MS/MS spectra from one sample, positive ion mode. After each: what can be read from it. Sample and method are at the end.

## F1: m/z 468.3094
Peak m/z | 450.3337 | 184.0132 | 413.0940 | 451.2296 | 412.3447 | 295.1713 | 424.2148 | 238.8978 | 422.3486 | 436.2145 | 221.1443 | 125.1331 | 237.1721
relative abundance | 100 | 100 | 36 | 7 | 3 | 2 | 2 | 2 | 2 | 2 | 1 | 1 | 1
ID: Ion formula probably C22H47NO7P+. Much of the strong signal is not assigned to this ion. RT = 675 s

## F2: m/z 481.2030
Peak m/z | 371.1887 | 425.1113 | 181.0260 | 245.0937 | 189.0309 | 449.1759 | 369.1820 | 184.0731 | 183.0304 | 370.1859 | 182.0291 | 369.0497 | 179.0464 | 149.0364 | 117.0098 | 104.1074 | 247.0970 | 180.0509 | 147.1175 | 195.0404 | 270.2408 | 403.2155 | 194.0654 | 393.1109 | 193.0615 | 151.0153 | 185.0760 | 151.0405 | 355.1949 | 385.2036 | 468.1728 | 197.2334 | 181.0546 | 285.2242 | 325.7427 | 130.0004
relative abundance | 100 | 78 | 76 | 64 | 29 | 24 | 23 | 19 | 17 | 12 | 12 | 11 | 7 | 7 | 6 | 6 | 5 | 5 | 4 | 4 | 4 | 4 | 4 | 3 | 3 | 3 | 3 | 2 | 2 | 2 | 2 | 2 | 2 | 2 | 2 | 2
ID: Probably not a sample metabolite as such: calcium adduct ion, CaC17H37N4O7S+. RT = 698 s

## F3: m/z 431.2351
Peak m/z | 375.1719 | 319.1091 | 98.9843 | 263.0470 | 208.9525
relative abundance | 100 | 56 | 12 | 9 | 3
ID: Neutral losses: C4H8 to 375.1719. Candidate ion formulas, none certain: C25H36O4P+, score 0.28. RT = 731 s

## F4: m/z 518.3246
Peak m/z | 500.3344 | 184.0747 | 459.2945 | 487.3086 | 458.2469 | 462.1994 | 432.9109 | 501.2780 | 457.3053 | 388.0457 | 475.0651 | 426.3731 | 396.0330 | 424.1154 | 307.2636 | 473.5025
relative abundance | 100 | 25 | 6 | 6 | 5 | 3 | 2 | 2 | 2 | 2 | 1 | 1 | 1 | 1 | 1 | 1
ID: Ion formula probably C26H49NO7P+. Much of the strong signal is not assigned to this ion. RT = 767 s

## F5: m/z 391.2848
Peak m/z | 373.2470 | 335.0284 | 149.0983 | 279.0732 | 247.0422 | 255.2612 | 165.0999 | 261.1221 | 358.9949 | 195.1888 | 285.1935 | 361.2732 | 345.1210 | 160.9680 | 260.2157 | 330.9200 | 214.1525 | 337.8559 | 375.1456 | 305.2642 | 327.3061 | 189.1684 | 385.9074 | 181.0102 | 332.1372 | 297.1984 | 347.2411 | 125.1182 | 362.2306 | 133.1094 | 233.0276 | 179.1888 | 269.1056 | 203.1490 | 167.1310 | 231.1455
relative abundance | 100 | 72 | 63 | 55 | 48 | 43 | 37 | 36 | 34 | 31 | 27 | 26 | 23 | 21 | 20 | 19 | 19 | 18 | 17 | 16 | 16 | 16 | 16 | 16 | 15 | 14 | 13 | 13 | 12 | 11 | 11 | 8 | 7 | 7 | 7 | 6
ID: Neutral losses: CH2O to 361.2732. Ion formula probably C24H39O4+. Much of the strong signal is not assigned to this ion. RT = 781 s

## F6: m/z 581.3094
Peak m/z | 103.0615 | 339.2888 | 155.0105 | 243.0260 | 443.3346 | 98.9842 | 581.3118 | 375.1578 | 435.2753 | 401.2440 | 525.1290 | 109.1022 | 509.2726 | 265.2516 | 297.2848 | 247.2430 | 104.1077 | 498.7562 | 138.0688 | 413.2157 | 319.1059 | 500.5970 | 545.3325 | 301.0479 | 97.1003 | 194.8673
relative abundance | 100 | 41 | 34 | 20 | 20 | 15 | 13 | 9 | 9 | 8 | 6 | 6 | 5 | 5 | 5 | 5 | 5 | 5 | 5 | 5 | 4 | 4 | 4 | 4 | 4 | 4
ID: Ion formula probably C27H50O11P+. RT = 793 s

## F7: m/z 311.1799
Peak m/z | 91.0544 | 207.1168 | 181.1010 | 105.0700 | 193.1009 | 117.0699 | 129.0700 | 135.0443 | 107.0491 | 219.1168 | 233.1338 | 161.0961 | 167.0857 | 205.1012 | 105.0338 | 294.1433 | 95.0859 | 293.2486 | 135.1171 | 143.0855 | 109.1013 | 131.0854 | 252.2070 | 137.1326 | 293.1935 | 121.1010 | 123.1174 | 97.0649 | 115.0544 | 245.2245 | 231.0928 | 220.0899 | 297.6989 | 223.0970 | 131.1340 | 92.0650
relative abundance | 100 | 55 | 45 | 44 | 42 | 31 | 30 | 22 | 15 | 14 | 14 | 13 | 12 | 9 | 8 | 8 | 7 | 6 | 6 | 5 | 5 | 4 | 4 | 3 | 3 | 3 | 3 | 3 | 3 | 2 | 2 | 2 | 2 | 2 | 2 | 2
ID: Neutral losses: C6H6 to 233.1338. Ion formula probably C24H23+. RT = 884 s

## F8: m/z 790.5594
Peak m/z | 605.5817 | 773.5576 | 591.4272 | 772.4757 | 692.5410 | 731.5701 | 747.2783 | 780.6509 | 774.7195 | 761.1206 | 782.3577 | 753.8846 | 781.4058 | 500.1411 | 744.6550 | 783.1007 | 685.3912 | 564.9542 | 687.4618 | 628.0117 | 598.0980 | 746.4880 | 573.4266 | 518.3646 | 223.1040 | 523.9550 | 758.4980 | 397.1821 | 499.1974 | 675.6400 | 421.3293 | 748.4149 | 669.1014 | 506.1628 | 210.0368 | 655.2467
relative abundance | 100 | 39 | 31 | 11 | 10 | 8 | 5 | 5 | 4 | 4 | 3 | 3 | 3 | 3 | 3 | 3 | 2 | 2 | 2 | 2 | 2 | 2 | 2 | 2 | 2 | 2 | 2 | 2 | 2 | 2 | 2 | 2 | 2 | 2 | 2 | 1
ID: Ion formula probably C42H81NO10P+. Class: Glycerophospholipids. RT = 968 s

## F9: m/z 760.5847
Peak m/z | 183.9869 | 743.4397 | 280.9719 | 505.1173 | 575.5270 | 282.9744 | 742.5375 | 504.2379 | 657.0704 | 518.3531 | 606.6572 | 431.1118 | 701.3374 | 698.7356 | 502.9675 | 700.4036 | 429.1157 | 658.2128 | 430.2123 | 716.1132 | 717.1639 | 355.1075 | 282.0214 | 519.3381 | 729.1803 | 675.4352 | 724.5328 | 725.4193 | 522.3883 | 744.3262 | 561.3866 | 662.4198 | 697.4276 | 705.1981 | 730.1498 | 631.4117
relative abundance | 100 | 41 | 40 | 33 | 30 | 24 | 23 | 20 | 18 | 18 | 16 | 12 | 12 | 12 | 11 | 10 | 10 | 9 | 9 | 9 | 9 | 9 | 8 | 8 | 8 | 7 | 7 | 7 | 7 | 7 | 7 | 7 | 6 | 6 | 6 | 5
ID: Ion formula probably C42H83NO8P+. Much of the strong signal is not assigned to this ion. RT = 978 s

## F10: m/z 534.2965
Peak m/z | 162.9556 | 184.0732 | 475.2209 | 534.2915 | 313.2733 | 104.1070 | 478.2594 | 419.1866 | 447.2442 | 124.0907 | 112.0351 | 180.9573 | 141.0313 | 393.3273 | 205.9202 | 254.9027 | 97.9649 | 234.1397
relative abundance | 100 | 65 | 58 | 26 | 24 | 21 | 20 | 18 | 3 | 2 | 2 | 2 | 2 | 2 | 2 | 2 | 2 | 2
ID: A weak lead: LPC 16:0, C24H50NO7P, [M+K]+. RT = 990 s

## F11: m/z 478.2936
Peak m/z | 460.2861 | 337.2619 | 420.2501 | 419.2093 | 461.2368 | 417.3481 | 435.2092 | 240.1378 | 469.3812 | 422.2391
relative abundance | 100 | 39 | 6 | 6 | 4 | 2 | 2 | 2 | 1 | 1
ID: The ion is C23H45NO7P+. A better scan would help confirm this. RT = 995 s

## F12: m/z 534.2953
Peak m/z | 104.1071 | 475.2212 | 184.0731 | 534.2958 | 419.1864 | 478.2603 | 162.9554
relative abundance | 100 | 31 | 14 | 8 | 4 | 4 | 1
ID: Neutral losses: C3H9N to 475.2212. A weak lead: LPC 16:0, C24H50NO7P, [M+K]+. RT = 1044 s

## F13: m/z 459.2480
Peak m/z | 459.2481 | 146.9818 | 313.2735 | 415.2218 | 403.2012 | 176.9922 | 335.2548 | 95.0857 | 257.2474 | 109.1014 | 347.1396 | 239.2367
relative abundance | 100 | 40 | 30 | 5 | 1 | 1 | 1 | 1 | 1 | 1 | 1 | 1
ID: [M+Na]+ of C21H41O7P; a weak lead is C=COP(=O)(O)OCC(O)COC(=O)CCCCCCCCCCCCCCC or something close to it. RT = 1048 s.
Possible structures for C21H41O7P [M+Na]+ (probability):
  C=COP(=O)(O)OCC(O)COC(=O)CCCCCCCCCCCCCCC, p=25%
  CCCCCCCCCCCCCCCC(=O)OCC(O)COP1(=O)OCCO1 (in silico), p=10%
  something else, p=65%

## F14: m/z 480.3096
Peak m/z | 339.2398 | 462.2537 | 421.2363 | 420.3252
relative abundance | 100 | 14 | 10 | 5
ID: Neutral losses: C3H9N to 421.2363. Probably LPE 18:1, C23H46NO7P, as [M+H]+. A better scan would help confirm this. RT = 1055 s

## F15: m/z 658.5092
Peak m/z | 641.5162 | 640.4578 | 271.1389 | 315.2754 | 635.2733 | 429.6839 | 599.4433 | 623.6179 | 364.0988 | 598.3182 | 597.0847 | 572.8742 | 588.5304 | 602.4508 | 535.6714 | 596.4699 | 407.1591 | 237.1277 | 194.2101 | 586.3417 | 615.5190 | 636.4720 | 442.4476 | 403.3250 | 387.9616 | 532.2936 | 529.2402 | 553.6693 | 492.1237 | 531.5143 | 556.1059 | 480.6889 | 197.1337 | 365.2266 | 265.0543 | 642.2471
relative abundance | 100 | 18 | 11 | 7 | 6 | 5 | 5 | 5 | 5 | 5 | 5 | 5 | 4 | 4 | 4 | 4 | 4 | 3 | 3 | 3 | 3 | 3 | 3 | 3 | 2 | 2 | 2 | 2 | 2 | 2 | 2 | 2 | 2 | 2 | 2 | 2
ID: The ion is C33H72NO11+. A better scan would help confirm this. Much of the strong signal is not assigned to this ion. RT = 1113 s

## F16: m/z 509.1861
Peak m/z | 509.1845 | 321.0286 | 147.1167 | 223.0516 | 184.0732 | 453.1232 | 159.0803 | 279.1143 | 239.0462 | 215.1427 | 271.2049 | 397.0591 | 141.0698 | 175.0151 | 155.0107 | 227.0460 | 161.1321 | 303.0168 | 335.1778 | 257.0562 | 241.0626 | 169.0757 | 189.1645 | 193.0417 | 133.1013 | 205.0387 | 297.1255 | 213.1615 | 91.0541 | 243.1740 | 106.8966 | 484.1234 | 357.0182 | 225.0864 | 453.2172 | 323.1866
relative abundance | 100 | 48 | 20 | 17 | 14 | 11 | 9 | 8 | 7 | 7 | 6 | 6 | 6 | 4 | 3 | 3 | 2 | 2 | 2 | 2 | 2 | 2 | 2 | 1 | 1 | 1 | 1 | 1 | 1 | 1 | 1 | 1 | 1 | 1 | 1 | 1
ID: Neutral losses: C4H8 to 453.1232. Small ions: 147.1167 C11H15+, 141.0698 C11H9+. RT = 1158 s

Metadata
Source: Homo sapiens
Instrument: LTQ Orbitrap Velos
Preparation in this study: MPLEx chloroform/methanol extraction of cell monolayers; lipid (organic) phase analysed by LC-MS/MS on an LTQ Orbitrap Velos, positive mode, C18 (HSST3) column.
This injection: treatment: mock infection; method: lipidomics LC-MS/MS, positive mode, C18 column, LTQ Orbitrap Velos; strain: Calu-3; material: cultured lung cells, lipid extract; time: 36 h; extract: MPLEx chloroform/methanol, organic phase (lipids)
Data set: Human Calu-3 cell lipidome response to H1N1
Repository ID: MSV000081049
